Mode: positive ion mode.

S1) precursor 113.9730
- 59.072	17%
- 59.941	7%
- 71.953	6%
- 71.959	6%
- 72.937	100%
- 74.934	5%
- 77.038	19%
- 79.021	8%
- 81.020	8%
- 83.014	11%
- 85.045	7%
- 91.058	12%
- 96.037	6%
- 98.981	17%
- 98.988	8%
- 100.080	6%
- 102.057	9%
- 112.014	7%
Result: Likely inorganic or metal-containing ion. This scan alone may not settle the call. Confidence 0.69. Eluted at 83 s.

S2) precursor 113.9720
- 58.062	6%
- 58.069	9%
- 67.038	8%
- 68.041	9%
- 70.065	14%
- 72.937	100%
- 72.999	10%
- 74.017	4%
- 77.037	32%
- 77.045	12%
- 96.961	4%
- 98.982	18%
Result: Likely inorganic or metal-containing ion. Confidence 0.80. Eluted at 108 s.

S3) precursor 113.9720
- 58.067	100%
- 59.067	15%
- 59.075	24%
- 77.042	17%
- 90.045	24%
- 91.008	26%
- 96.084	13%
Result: Likely inorganic or metal-containing ion. This scan alone may not settle the call. Confidence 0.77. Eluted at 239 s.

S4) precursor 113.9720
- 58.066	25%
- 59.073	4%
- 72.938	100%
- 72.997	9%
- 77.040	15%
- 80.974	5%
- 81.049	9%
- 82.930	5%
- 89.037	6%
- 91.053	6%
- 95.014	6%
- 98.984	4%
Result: Likely inorganic or metal-containing ion. Confidence 0.80. Eluted at 107 s.

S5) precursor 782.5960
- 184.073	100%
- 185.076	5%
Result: Tentative composition C45H85NO7P+. Confidence 0.85. Eluted at 500 s.
Peak formulas, by exact mass: m/z 184.073 C5H15NO4P+

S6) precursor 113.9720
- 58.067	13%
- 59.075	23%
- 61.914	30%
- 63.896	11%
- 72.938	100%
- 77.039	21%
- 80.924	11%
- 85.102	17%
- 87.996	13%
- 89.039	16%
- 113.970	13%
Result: Likely inorganic or metal-containing ion. This scan alone may not settle the call. Confidence 0.78. Eluted at 109 s.

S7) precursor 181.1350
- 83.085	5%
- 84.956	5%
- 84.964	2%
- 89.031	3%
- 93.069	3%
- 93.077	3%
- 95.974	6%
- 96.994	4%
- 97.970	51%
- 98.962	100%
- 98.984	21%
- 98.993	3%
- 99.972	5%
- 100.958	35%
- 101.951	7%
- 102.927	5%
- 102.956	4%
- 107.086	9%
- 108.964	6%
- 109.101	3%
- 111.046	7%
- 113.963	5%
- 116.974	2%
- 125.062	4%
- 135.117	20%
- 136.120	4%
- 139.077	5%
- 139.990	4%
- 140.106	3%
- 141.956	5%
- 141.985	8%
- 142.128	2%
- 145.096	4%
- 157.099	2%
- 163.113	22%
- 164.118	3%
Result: Tentative composition C10H17N2O+. This ion alone may not settle the call. Some main peaks are unassigned, so the spectrum may be mixed. Eluted at 315 s.

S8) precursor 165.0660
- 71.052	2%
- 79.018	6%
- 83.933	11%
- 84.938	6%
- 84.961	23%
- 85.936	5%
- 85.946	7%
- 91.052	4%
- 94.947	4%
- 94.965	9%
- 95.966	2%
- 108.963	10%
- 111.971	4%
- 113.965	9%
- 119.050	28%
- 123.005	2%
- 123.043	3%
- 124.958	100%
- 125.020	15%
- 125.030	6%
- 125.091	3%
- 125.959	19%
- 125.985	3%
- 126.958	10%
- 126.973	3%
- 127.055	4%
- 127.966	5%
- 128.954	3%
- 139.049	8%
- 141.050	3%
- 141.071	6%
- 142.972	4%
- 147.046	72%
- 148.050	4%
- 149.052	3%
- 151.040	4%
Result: Likely inorganic or metal-containing ion. This scan alone may not settle the call. Confidence 0.78. Eluted at 175 s.

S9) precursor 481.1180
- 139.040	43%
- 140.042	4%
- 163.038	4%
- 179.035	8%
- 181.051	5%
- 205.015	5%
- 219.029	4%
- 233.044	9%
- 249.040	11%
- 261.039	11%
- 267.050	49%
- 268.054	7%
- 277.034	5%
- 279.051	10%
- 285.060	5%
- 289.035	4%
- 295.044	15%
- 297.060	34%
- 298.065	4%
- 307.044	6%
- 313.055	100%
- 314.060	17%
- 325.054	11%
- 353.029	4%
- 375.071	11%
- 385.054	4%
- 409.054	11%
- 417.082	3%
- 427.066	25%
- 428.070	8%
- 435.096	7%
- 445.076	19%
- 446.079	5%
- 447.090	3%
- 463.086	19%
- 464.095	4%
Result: Likely metal adduct ion. Confidence 0.57. Eluted at 96 s.

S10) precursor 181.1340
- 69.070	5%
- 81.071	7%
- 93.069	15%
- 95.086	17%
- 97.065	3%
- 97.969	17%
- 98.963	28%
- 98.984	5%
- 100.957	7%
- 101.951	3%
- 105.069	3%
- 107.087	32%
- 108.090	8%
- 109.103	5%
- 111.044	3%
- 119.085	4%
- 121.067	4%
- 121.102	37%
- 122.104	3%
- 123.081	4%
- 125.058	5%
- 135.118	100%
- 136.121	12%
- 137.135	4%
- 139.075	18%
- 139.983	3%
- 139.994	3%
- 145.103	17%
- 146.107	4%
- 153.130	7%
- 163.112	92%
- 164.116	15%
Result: Tentative composition C10H17N2O+. This ion alone may not settle the call. Eluted at 313 s.

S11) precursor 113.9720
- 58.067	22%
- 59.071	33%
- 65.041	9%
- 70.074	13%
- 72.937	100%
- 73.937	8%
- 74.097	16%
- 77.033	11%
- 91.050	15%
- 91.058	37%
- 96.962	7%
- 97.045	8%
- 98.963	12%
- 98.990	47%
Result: Likely inorganic or metal-containing ion. This scan alone may not settle the call. Confidence 0.78. Eluted at 104 s.

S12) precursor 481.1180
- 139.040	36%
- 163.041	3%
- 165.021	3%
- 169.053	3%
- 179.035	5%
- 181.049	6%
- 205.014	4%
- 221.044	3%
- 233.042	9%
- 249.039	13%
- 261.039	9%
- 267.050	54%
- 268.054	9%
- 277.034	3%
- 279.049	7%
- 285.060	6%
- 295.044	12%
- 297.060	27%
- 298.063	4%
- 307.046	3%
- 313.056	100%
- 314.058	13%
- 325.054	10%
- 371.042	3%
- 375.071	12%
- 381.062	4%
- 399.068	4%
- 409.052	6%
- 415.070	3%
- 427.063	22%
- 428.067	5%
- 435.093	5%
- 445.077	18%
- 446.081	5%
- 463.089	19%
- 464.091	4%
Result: Likely metal adduct ion. Confidence 0.57. Eluted at 84 s.

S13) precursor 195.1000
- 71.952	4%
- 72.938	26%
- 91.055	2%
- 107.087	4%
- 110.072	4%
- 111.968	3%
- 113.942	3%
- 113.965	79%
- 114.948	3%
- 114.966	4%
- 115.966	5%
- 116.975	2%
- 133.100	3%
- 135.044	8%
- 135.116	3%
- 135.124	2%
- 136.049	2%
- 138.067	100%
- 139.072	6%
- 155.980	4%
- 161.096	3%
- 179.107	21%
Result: Tentative composition C11H15O3+. This scan alone may not settle the call. Eluted at 201 s.

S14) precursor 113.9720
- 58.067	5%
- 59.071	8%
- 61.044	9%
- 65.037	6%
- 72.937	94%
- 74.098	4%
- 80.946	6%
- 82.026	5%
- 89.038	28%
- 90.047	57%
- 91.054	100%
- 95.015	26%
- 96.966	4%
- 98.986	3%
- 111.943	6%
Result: Likely inorganic or metal-containing ion. This scan alone may not settle the call. Confidence 0.78. Eluted at 98 s.

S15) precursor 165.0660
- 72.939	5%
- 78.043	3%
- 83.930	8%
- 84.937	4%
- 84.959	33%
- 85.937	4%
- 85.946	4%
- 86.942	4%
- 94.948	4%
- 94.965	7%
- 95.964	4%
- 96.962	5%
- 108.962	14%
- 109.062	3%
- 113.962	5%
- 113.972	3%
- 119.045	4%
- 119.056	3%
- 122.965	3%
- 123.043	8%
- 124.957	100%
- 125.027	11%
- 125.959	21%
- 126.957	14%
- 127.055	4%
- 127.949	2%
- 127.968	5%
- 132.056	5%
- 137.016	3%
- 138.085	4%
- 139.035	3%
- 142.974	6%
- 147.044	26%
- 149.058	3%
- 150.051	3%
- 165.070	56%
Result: Likely inorganic or metal-containing ion. This scan alone may not settle the call. Confidence 0.78. Eluted at 177 s.

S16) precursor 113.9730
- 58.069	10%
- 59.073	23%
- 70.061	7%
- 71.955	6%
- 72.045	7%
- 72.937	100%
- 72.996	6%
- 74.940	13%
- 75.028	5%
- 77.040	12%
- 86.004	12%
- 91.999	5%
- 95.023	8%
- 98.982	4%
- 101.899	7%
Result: Likely inorganic or metal-containing ion. This scan alone may not settle the call. Confidence 0.78. Eluted at 105 s.

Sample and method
Organism or sample type: Camellia sinensis
Material: green tea
Study: Interlaboratory Comparison of Untargeted Mass Spectrometry Data Uncovers Underlying Causes for Variability
Tags: natural products, green tea, comparison
